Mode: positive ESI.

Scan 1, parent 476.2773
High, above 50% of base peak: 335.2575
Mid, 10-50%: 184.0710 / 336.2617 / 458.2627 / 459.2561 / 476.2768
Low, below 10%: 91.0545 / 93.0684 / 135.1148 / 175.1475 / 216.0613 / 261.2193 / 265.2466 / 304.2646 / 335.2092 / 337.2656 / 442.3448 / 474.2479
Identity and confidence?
Precursor loses C2H8NO4P to 335.2575. Ion formula probably C23H43NO7P+. Confidence 0.83. Retention 7.1 min.

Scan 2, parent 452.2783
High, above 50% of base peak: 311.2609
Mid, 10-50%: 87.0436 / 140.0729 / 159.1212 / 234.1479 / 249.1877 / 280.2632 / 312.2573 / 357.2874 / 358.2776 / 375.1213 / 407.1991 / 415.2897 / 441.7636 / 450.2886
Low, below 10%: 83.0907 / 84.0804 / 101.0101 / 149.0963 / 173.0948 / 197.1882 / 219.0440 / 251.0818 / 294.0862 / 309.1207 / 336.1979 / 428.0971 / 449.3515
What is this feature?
Ion formula C21H43NO7P+; adduct and structure open. A better scan would help confirm this. Retention 7.1 min.

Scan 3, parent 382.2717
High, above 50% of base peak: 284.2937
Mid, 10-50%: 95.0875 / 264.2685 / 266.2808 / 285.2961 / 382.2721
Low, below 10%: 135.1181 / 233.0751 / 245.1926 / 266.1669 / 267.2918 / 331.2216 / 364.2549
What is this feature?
Precursor loses H3PO4 to 284.2937. Tentatively the lipid SPBP 18:0;O2 (C18H40NO5P, [M+H]+). A better scan would help confirm this. Confidence 0.54. Retention 7.1 min.

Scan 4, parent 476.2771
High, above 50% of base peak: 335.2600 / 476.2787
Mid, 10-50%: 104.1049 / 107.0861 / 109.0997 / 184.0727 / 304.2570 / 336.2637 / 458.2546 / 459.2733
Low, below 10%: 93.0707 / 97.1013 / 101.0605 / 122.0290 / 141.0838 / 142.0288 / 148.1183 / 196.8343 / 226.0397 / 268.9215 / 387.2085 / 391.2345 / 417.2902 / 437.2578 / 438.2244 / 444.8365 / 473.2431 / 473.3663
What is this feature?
Ion formula probably C23H43NO7P+. Retention 7.1 min.

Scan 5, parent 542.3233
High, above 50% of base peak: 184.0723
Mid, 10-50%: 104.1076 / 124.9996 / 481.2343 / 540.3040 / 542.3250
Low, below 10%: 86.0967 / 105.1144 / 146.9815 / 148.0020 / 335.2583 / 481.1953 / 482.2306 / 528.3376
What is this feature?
Tentatively the lipid LPC 20:5 (C28H48NO7P, [M+H]+). Confidence 0.66. Retention 7.1 min.

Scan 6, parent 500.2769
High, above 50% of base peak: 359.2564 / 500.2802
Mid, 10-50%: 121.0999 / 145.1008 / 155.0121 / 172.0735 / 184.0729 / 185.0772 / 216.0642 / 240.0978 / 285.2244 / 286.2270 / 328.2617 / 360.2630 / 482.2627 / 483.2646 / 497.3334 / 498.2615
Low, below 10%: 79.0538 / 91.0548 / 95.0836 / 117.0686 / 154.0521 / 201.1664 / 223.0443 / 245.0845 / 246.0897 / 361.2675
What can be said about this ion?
Precursor loses C2H8NO4P to 359.2564. Fragments with one fitting formula: 145.1008 C11H13+, 79.0538 C6H7+. Retention 7.1 min.

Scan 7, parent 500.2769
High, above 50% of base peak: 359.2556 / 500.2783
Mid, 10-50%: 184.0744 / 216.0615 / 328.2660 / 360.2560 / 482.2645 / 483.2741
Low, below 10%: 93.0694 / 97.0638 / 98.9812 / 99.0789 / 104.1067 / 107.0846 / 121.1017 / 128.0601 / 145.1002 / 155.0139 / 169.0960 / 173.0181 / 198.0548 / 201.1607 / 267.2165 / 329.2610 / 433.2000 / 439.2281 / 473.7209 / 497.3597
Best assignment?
Ion formula C25H43NO7P+; adduct and structure open. A better scan would help confirm this. Retention 7.1 min.

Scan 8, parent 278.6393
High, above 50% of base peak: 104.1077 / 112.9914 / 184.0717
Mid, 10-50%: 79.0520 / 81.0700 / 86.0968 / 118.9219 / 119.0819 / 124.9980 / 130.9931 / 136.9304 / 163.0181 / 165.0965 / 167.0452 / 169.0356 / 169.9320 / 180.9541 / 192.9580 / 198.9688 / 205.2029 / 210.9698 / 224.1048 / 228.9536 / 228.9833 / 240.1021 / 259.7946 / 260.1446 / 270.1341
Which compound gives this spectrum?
No annotation. Retention 7.1 min.

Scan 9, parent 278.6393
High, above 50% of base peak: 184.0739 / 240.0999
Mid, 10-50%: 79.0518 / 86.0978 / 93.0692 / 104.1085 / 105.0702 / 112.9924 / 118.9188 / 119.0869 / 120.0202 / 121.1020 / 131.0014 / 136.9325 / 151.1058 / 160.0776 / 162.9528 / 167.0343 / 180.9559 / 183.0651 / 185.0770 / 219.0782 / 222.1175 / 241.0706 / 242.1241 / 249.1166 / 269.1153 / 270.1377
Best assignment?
Unassigned. Retention 7.2 min.

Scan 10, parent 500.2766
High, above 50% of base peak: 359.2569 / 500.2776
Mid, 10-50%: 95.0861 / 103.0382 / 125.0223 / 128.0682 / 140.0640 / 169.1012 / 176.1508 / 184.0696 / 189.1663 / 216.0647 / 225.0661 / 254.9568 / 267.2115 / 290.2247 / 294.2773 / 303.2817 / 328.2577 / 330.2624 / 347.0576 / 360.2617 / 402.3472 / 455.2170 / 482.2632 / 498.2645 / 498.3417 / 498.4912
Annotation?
Precursor loses C2H8NO4P to 359.2569. Ion formula probably C25H43NO7P+. Retention 7.2 min.

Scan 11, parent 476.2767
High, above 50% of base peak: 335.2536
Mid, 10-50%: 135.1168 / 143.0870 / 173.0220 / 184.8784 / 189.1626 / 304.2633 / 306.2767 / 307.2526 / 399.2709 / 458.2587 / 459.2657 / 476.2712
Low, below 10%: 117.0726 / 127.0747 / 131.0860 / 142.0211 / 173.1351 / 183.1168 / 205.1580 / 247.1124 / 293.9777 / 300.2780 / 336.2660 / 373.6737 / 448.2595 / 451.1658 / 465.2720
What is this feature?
Ion formula probably C23H43NO7P+. Retention 7.2 min.

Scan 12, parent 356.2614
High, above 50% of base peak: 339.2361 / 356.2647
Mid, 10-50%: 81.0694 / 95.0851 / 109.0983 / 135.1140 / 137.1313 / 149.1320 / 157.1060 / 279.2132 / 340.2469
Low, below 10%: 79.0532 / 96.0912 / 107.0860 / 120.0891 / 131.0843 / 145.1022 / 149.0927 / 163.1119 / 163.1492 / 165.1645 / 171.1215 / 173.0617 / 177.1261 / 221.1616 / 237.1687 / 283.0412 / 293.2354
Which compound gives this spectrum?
Fragments with one fitting formula: 149.1320 C11H17+, 95.0851 C7H11+, 81.0694 C6H9+. Retention 7.2 min.

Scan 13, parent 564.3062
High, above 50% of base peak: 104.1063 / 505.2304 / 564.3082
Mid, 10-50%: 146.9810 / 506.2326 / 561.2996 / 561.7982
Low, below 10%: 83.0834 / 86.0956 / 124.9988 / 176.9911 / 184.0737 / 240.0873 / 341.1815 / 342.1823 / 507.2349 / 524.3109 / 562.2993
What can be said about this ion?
Tentatively the lipid LPC 20:5 (C28H48NO7P, [M+Na]+). Confidence 0.66. Retention 7.2 min.

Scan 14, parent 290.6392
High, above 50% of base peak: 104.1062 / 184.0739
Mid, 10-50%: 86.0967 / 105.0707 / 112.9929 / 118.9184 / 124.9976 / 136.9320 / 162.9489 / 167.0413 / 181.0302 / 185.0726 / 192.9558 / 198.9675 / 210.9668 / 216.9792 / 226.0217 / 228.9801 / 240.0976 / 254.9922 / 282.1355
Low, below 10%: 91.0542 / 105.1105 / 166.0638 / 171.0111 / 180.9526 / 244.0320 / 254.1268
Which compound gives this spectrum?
Fragments with one fitting formula: 86.0967 C5H12N+. Retention 7.2 min.

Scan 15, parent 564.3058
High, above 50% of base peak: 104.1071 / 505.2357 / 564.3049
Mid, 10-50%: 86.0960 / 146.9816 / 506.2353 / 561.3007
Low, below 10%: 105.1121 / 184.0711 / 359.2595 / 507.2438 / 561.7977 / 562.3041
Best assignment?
Ion formula probably C28H48NNaO7P+. A better scan would help confirm this. Retention 7.2 min.

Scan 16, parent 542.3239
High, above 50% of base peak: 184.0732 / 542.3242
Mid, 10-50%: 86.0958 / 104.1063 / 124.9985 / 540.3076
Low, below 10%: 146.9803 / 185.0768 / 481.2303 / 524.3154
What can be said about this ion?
Probably LPC 20:5, C28H48NO7P, as [M+H]+. Confidence 0.82. Retention 7.2 min.

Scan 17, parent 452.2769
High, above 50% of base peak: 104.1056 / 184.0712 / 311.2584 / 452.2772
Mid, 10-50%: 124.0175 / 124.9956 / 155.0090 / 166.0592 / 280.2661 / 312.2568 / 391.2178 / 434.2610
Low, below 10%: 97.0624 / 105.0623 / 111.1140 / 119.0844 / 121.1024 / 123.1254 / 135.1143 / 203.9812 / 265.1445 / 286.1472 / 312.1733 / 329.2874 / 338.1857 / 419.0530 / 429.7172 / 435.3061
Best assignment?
Precursor loses C2H8NO4P to 311.2584. Ion formula C21H43NO7P+; adduct and structure open. Retention 7.2 min.

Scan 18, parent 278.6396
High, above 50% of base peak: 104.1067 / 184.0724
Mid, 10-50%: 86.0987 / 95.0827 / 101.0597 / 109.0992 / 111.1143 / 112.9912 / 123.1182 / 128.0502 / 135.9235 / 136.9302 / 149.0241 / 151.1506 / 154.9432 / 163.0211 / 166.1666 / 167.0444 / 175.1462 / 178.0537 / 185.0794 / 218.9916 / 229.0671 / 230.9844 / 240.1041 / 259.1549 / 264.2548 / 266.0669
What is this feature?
Not annotated. Retention 7.2 min.

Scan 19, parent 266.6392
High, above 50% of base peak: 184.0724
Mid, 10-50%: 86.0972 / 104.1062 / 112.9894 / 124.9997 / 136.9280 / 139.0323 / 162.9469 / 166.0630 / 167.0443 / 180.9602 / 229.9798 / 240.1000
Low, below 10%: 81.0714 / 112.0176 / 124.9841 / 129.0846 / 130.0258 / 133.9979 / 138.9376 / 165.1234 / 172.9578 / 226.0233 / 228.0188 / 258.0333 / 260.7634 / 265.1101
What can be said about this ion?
No confident match or formula. Retention 7.3 min.

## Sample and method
Organism or sample type: Homo sapiens
MS platform: maXis 4G
Preparation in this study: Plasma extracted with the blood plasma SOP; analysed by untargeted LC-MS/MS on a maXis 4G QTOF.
Clinical group: healthy
Material: blood plasma
Data set: Nobel twin study blood plasma
Accession: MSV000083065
